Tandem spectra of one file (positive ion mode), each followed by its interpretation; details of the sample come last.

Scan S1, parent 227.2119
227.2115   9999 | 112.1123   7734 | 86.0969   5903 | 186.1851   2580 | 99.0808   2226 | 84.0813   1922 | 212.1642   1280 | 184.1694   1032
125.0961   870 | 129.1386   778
Ion formula probably C13H27N2O+. tR 2.7 min.
Fragment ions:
- 227.2115 precursor
- 186.1851 C11H24NO+ (loss of C2H3N)
- 184.1694 C11H22NO+ (loss of C2H5N)
- 129.1386 C7H17N2+ (loss of C6H10O)
- 112.1123 C7H14N+
- 99.0808 C6H11O+
- 86.0969 C5H12N+
- 84.0813 C5H10N+

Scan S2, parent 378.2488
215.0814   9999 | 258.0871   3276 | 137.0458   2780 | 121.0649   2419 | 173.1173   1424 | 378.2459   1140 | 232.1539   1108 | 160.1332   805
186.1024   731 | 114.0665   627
Low-mass fragments fit 160.1332 C8H18NO2+, 137.0458 C5H5N4O+, 121.0649 C8H9O+, 114.0665 C4H8N3O+. Formula: undetermined. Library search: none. tR 2.7 min.

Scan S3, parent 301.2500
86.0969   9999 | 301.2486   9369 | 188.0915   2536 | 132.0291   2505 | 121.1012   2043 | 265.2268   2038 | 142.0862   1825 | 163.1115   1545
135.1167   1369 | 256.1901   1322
Low-mass fragments fit 142.0862 C7H12NO2+, 135.1167 C10H15+, 86.0969 C5H12N+. Possible markers: 86.0969 (leucine or isoleucine immonium). Formula: undetermined. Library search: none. tR 2.7 min.

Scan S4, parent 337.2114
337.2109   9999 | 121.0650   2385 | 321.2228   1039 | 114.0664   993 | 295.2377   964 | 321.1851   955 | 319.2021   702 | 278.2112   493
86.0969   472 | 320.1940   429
Likely formula C18H28N2O4 ([M+H]+, ion C18H29N2O4+). tR 2.7 min.
Fragment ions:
- 337.2109 precursor
- 319.2021 C18H27N2O3+ (loss of H2O)
- 278.2112 C17H28NO2+ (loss of CHNO2)
- 121.0650 C8H9O+
- 86.0969 C5H12N+

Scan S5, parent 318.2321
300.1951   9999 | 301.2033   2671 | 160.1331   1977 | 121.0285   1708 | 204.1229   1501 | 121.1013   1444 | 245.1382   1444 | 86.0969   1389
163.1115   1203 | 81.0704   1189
Low-mass fragments fit 86.0969 C5H12N+, 81.0704 C6H9+. Formula: undetermined. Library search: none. tR 2.7 min.

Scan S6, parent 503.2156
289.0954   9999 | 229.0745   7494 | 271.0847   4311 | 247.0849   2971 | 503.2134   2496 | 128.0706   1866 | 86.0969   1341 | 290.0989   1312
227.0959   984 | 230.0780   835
Low-mass fragments fit 128.0706 C6H10NO2+, 86.0969 C5H12N+. Formula: undetermined. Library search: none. tR 2.7 min.

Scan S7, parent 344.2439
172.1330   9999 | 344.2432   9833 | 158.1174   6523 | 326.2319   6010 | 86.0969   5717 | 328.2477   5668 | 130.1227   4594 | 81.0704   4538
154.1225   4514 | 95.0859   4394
Ion formula probably C18H34NO5+. tR 2.7 min.
Fragment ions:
- 344.2432 precursor
- 326.2319 C18H32NO4+ (loss of H2O)
- 172.1330 C9H18NO2+
- 158.1174 C8H16NO2+
- 154.1225 C9H16NO+
- 130.1227 C7H16NO+
- 95.0859 C7H11+
- 86.0969 C5H12N+
- 81.0704 C6H9+

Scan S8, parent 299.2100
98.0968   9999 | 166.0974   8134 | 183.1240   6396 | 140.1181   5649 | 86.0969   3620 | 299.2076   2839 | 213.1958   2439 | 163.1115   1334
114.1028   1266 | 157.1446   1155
Low-mass fragments fit 98.0968 C6H12N+, 86.0969 C5H12N+. Possible markers: 86.0969 (leucine or isoleucine immonium). Formula: undetermined. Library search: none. tR 2.7 min.

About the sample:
Organism listed for the study: Homo sapiens
Instrument: Q Exactive
Preparation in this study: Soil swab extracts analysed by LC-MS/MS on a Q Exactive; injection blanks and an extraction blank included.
Treatment: corpse decomposition
Health: post rupture
Material: soil beneath corpse left hip
Setting: pine forest
Time: 14 days since placement
Project: Soil from Forensics Body Decomposition Project
MassIVE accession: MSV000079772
